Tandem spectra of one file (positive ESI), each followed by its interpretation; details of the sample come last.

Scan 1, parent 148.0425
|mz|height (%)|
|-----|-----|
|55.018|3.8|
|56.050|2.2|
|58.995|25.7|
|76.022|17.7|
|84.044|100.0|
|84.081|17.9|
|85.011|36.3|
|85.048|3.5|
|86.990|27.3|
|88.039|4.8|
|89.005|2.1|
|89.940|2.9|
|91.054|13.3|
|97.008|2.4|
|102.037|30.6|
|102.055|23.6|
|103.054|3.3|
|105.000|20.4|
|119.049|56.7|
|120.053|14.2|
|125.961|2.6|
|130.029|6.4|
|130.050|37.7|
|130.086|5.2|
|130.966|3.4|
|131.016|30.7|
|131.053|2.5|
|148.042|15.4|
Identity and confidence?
Assigned ions: 85.011 C4H5S+, 84.044 C4H6NO+. C5H10NO2S+; most likely C5H9NO2S as [M+H]+. No structure assigned. (p = 0.83). It comes off at 23 s.

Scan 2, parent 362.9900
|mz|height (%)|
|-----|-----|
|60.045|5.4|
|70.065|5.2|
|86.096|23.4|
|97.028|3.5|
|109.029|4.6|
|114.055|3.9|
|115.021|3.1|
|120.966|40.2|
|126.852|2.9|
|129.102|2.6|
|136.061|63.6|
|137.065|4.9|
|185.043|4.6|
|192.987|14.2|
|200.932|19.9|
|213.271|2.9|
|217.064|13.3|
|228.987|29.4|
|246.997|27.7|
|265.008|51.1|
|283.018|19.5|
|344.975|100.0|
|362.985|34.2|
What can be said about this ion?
Small ions: 136.061 C5H6N5+, 86.096 C5H12N+, 70.065 C4H8N+, 60.045 C2H6NO+. Possible markers: 136.061 (protonated adenine), 86.096 (leucine or isoleucine immonium). It comes off at 24 s.

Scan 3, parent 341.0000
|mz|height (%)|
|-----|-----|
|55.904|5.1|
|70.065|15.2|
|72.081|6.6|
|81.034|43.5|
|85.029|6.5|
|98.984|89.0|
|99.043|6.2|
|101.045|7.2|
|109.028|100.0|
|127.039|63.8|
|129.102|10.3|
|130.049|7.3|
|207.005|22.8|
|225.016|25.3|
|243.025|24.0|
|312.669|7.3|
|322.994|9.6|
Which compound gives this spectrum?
Small ions: 130.049 C5H8NO3+, 129.102 C6H13N2O+, 127.039 C6H7O3+, 109.028 C6H5O2+, 85.029 C4H5O2+, 81.034 C5H5O+, 72.081 C4H10N+, 70.065 C4H8N+. Possible markers: 70.065 (proline immonium). It comes off at 25 s.

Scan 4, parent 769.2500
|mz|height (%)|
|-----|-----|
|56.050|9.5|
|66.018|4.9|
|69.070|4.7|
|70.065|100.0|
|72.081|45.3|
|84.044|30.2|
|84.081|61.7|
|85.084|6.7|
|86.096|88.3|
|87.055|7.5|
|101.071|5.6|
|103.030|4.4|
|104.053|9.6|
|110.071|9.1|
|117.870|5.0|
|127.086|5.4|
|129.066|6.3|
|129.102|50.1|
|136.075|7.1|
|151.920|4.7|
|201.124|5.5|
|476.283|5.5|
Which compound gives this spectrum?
Small ions: 129.102 C6H13N2O+, 110.071 C5H8N3+, 86.096 C5H12N+, 84.081 C5H10N+, 84.044 C4H6NO+, 72.081 C4H10N+, 70.065 C4H8N+, 56.050 C3H6N+. Possible markers: 86.096 (leucine or isoleucine immonium), 84.081 (lysine or pipecolate immonium), 84.044 (glutamate or glutamine fragment). It comes off at 219 s.

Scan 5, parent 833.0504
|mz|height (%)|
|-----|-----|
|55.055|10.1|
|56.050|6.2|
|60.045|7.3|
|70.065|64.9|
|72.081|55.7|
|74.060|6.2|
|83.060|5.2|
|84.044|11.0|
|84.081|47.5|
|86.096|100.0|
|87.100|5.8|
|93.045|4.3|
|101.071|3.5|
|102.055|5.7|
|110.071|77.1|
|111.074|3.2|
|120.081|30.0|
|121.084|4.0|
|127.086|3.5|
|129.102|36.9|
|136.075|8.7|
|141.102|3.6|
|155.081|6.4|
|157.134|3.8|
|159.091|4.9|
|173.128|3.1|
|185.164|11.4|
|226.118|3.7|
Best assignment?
Small ions: 129.102 C6H13N2O+, 120.081 C8H10N+, 110.071 C5H8N3+, 86.096 C5H12N+, 84.081 C5H10N+, 84.044 C4H6NO+, 72.081 C4H10N+, 70.065 C4H8N+. Possible markers: 120.081 (phenylalanine immonium), 110.071 (histidine immonium), 86.096 (leucine or isoleucine immonium). It comes off at 267 s.

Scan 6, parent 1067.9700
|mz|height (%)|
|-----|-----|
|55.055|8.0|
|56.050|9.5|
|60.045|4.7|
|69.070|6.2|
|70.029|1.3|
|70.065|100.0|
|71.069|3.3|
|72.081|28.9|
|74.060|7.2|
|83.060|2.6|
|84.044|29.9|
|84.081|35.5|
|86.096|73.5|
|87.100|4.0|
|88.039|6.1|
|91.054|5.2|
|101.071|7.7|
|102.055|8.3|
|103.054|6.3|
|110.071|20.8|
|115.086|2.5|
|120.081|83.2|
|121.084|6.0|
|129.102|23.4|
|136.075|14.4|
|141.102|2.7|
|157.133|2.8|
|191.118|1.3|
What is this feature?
Small ions: 129.102 C6H13N2O+, 120.081 C8H10N+, 110.071 C5H8N3+, 86.096 C5H12N+, 84.081 C5H10N+, 84.044 C4H6NO+, 72.081 C4H10N+, 70.065 C4H8N+. Possible markers: 120.081 (phenylalanine immonium), 110.071 (histidine immonium), 86.096 (leucine or isoleucine immonium). It comes off at 271 s.

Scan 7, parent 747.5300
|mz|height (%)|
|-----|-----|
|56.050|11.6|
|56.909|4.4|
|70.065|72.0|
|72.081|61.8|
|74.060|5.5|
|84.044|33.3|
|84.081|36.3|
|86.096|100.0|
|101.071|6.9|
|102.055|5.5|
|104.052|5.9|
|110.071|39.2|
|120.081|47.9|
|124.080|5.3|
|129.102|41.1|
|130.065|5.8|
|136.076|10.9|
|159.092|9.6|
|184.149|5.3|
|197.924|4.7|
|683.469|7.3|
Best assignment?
Small ions: 120.081 C8H10N+, 110.071 C5H8N3+, 86.096 C5H12N+, 84.081 C5H10N+, 84.044 C4H6NO+, 72.081 C4H10N+, 70.065 C4H8N+, 56.050 C3H6N+. Possible markers: 120.081 (phenylalanine immonium), 110.071 (histidine immonium), 86.096 (leucine or isoleucine immonium). It comes off at 289 s.

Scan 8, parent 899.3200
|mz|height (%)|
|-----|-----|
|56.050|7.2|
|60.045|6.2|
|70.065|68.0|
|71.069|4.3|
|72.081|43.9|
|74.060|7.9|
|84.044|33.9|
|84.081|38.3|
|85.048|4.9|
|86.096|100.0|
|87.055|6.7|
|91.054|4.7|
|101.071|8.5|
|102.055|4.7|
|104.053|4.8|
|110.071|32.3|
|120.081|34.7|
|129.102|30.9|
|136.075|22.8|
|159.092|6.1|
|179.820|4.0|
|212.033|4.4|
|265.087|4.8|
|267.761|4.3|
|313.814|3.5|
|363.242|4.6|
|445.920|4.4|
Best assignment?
Small ions: 129.102 C6H13N2O+, 120.081 C8H10N+, 110.071 C5H8N3+, 86.096 C5H12N+, 84.081 C5H10N+, 84.044 C4H6NO+, 72.081 C4H10N+, 70.065 C4H8N+. Possible markers: 120.081 (phenylalanine immonium), 110.071 (histidine immonium), 86.096 (leucine or isoleucine immonium). It comes off at 312 s.

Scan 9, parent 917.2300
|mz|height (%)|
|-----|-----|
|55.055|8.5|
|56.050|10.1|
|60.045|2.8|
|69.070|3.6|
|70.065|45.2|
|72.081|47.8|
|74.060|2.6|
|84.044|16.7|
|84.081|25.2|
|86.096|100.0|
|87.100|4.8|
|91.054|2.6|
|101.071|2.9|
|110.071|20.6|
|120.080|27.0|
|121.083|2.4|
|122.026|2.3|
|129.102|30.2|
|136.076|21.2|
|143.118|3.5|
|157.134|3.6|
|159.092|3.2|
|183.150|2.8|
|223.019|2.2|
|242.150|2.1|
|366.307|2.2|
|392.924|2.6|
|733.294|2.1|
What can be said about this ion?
Small ions: 136.076 C8H10NO+, 129.102 C6H13N2O+, 120.080 C8H10N+, 110.071 C5H8N3+, 86.096 C5H12N+, 84.081 C5H10N+, 72.081 C4H10N+, 70.065 C4H8N+. Possible markers: 136.076 (tyrosine immonium), 120.080 (phenylalanine immonium), 110.071 (histidine immonium). It comes off at 323 s.

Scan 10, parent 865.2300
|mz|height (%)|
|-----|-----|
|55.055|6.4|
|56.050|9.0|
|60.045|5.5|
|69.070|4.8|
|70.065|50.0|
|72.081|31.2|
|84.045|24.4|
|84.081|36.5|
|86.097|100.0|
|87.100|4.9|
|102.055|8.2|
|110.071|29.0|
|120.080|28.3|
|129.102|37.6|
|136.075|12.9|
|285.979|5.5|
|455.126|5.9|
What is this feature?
Small ions: 136.075 C8H10NO+, 120.080 C8H10N+, 110.071 C5H8N3+, 86.097 C5H12N+, 84.081 C5H10N+, 84.045 C4H6NO+, 72.081 C4H10N+, 70.065 C4H8N+. Possible markers: 120.080 (phenylalanine immonium), 110.071 (histidine immonium), 86.097 (leucine or isoleucine immonium). It comes off at 338 s.

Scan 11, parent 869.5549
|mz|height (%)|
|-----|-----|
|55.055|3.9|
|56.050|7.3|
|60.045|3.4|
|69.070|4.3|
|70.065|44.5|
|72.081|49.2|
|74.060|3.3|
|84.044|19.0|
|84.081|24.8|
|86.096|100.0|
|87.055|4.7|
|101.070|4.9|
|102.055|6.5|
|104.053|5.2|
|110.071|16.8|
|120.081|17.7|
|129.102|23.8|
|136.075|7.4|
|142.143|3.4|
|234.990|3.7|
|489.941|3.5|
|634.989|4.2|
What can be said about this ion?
Small ions: 129.102 C6H13N2O+, 120.081 C8H10N+, 110.071 C5H8N3+, 86.096 C5H12N+, 84.081 C5H10N+, 84.044 C4H6NO+, 72.081 C4H10N+, 70.065 C4H8N+. Possible markers: 120.081 (phenylalanine immonium), 110.071 (histidine immonium), 86.096 (leucine or isoleucine immonium). It comes off at 350 s.

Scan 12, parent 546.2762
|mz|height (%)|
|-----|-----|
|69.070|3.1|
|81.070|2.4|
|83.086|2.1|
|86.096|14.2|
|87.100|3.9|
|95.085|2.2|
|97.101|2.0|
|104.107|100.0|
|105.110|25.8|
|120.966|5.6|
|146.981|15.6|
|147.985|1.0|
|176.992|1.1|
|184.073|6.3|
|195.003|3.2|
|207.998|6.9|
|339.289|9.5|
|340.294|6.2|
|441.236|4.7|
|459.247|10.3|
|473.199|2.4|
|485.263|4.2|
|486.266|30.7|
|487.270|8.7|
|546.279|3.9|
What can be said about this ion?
Tentatively the lipid LPS 18:1 (C24H46NO9P, [M+Na]+). Another ion of the same compound would help confirm this. (p = 0.50). It comes off at 384 s.

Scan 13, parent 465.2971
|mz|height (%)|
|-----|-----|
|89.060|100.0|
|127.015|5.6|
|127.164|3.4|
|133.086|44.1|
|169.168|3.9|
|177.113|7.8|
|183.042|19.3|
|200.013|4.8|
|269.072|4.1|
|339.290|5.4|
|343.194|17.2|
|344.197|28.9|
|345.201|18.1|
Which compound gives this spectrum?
Main product ions: 133.086 C6H13O3+, 89.060 C4H9O2+. Ion formula probably C23H46O7P+. (p = 0.76). It comes off at 442 s.

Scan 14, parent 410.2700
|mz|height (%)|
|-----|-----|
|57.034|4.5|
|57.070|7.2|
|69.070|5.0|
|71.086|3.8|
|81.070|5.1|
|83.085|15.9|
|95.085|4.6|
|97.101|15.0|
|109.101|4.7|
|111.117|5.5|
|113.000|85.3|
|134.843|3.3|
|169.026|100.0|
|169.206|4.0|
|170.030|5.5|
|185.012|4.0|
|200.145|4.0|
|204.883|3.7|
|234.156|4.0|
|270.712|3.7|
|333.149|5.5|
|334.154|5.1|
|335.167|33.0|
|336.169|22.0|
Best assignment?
Small ions: 111.117 C8H15+, 97.101 C7H13+, 83.085 C6H11+, 81.070 C6H9+, 69.070 C5H9+, 57.070 C4H9+. It comes off at 445 s.

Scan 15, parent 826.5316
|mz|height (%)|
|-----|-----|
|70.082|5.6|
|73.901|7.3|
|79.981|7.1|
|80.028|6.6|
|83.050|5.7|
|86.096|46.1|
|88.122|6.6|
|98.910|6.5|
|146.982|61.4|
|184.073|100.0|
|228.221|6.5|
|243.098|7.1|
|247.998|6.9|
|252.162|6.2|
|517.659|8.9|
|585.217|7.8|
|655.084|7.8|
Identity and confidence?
Ion formula probably C46H78NNaO8P+. Another ion of the same compound would help confirm this. (p = 0.60). It comes off at 501 s.

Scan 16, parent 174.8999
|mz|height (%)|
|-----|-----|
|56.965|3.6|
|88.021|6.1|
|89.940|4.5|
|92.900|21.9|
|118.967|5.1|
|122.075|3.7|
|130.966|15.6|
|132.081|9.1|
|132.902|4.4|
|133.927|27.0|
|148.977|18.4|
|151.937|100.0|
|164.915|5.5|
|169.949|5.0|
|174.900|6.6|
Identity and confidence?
Likely inorganic or metal-containing ion. (p = 0.80). It comes off at 723 s.

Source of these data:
Organism or sample type: Mus musculus
Mass spectrometer: Q Exactive
Preparation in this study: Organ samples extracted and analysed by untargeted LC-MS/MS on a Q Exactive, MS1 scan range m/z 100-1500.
Sex: female
Material: lung
Study: ABX 3D Mouse Plates 22-28
MassIVE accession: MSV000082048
